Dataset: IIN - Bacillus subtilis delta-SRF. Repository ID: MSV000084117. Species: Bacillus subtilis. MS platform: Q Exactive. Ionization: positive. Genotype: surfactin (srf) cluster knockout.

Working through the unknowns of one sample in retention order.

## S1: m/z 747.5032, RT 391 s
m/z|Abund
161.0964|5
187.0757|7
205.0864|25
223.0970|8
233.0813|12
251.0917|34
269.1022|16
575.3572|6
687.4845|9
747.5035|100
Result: Precursor loses C2H4O2 to 687.4845. Tentative formulas, best first: C41H72NaO10+ (100% of fragment height).

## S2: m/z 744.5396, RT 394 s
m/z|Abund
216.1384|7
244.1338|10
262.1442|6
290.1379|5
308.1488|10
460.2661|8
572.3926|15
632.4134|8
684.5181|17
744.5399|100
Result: Precursor loses C2H4O2 to 684.5181. Tentative formulas, best first: C37H79NO11P+ (96% of fragment height).

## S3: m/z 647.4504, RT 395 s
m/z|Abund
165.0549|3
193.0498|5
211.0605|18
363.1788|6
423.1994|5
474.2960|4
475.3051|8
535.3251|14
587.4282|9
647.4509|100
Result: Ion C36H64NaO8+, likely [M+Na]+ of C36H64O8; structure open. Confidence 0.86.
Peaks:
165.0549 = C9H9O3+
193.0498 = C10H9O4+
211.0605 = C10H11O5+
363.1788 = C18H28NaO6+
423.1994 = C20H32NaO8+
474.2960 = C26H43NaO6+•
475.3051 = C26H44NaO6+
535.3251 = C28H48NaO8+
587.4282 = C34H60NaO6+ (loss of C2H4O2)
647.4509 = precursor

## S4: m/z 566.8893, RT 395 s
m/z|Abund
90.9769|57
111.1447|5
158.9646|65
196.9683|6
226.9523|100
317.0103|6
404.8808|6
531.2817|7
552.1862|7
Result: Likely inorganic or metal-containing ion. Confidence 0.80.

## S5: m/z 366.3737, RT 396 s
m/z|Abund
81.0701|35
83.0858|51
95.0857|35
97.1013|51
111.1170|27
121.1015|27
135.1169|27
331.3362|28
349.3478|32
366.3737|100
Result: Ion C24H48NO+, likely [M+H]+ of C24H47NO; structure open. Confidence 0.92.
Peaks:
81.0701 = C6H9+
83.0858 = C6H11+
95.0857 = C7H11+
97.1013 = C7H13+
111.1170 = C8H15+
121.1015 = C9H13+
135.1169 = C10H15+
331.3362 = C24H43+ (loss of H2O + NH3)
349.3478 = C24H45O+ (loss of NH3)
366.3737 = precursor

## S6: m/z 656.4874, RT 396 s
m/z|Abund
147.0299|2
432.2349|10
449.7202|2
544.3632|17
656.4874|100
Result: Best ion formula, uncertain: C38H67NNaO6+. Confidence 0.51.
Peaks:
147.0299 = C5H7O5+
432.2349 = C22H35NNaO6+
544.3632 = C30H51NNaO6+
656.4874 = precursor

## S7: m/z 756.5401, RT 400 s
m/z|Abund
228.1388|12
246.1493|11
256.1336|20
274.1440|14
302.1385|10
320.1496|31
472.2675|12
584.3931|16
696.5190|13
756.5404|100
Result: Precursor loses C2H4O2 to 696.5190. Tentative formulas, best first: C38H79NO11P+ (100% of fragment height).

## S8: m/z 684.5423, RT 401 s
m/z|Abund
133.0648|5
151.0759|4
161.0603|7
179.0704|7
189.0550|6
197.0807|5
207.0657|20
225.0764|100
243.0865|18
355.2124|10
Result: Ion C39H74NO8+, likely [M+NH4]+ of C39H70O8; structure open. Confidence 0.79.
Peaks:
133.0648 = C9H9O+
151.0759 = C9H11O2+
161.0603 = C10H9O2+
179.0704 = C10H11O3+
189.0550 = C11H9O3+
197.0807 = C10H13O4+
207.0657 = C11H11O4+
225.0764 = C11H13O5+
243.0865 = C11H15O6+
355.2124 = C19H31O6+
